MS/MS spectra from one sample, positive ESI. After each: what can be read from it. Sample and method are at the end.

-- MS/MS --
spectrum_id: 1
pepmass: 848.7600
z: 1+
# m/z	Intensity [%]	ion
831.833	60
813.900	5
603.620	10
602.586	8	C40H76NO2+
577.590	100	C39H77O2+
576.604	80	C39H78NO+
575.598	38
574.589	15	C39H76NO+
573.614	5
551.598	14
550.576	14
549.545	47
548.557	43
547.580	13	C38H75O+
Assignment: Best ion formula, uncertain: C53H102NO6+. This scan alone may not settle the call. Confidence 0.63. It comes off at 68.9 min.

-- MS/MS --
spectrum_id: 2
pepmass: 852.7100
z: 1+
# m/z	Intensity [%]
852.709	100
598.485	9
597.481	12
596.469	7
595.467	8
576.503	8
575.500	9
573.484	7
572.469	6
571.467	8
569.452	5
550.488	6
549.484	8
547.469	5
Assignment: Best ion formula, uncertain: C53H96NaO6+. It comes off at 69.1 min.

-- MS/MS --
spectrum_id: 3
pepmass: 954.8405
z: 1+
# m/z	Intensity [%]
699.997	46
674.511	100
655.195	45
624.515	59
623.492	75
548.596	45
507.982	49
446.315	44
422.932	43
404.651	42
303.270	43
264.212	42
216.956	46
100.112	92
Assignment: Best ion formula, uncertain: C61H112NO6+. It comes off at 69.1 min.

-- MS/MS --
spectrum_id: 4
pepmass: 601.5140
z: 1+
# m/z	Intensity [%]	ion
163.147	11	C12H19+
149.132	18	C11H17+
147.116	11	C11H15+
137.132	12	C10H17+
135.116	36	C10H15+
133.100	14	C10H13+
123.116	27	C9H15+
121.101	45	C9H13+
109.101	57	C8H13+
107.085	27	C8H11+
97.101	26	C7H13+
95.085	100	C7H11+
93.070	33	C7H9+
91.054	12	C7H7+
Assignment: Best ion formula, uncertain: C39H69O4+. Confidence 0.85. It comes off at 69.2 min.

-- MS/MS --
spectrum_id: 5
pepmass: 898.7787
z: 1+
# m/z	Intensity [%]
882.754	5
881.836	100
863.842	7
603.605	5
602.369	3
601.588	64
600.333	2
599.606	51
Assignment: Best ion formula, uncertain: C57H104NO6+. This scan alone may not settle the call. It comes off at 69.2 min.

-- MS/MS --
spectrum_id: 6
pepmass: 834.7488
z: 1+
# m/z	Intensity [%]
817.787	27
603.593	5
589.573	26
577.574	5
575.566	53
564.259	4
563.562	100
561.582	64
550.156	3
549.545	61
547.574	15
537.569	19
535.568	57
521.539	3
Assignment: Best ion formula, uncertain: C52H100NO6+. Confidence 0.71. It comes off at 69.3 min.

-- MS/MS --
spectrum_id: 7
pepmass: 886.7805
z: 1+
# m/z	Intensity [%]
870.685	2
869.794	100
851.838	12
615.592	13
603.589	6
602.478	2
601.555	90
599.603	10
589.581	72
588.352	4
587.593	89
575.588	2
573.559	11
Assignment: Best ion formula, uncertain: C56H104NO6+. It comes off at 69.5 min.

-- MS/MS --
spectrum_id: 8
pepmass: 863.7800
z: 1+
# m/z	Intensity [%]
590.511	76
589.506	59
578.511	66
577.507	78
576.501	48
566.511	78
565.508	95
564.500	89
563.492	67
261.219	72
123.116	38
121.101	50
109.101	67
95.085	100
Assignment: Small ions: 123.116 C9H15+, 121.101 C9H13+, 109.101 C8H13+, 95.085 C7H11+. No formula scored well. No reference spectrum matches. It comes off at 69.6 min.

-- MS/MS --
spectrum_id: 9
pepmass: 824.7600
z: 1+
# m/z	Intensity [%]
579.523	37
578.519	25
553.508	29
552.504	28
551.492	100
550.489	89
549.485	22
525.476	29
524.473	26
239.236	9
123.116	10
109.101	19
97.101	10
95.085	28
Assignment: Small ions: 123.116 C9H15+, 109.101 C8H13+, 97.101 C7H13+, 95.085 C7H11+. No formula scored well. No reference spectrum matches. It comes off at 69.7 min.

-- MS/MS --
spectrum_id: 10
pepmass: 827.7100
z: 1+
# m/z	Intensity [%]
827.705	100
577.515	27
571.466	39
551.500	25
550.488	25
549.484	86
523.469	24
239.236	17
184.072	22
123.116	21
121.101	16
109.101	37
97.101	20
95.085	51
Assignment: Small ions: 123.116 C9H15+, 121.101 C9H13+, 109.101 C8H13+, 97.101 C7H13+, 95.085 C7H11+. No formula scored well. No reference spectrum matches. It comes off at 69.7 min.

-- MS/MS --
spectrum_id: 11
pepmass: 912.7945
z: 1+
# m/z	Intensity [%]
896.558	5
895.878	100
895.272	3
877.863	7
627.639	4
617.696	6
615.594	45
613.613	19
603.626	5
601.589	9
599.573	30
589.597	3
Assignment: Best ion formula, uncertain: C58H106NO6+. This scan alone may not settle the call. Some main peaks are unassigned, so the spectrum may be mixed. It comes off at 69.7 min.

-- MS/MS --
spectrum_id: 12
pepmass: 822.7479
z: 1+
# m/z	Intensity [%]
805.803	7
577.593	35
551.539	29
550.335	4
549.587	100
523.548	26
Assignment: Best ion formula, uncertain: C51H100NO6+. This scan alone may not settle the call. It comes off at 69.7 min.

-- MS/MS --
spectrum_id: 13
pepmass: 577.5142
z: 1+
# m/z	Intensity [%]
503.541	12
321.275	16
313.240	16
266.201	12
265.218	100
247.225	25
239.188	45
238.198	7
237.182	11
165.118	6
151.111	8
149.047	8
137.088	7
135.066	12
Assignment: The ion is C37H69O4+. This scan alone may not settle the call. It comes off at 69.8 min.

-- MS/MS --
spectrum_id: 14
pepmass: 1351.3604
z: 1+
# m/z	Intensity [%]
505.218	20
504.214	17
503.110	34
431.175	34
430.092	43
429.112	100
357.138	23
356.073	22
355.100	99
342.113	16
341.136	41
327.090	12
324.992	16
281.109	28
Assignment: Reads as siloxane background ion. This scan alone may not settle the call. Confidence 0.93. It comes off at 69.9 min.

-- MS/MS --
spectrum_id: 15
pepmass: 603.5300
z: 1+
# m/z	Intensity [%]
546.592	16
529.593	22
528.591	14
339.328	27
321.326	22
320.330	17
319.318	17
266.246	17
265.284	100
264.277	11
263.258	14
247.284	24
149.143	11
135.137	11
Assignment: Best ion formula, uncertain: C39H71O4+. Some main peaks are unassigned, so the spectrum may be mixed. It comes off at 70.0 min.

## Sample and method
Source: Mus musculus
Instrument: LTQ Orbitrap Velos
Material: lung
Treatment: mock infection (PBS)
Method: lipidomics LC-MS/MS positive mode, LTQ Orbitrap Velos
Time: 2 days
Title: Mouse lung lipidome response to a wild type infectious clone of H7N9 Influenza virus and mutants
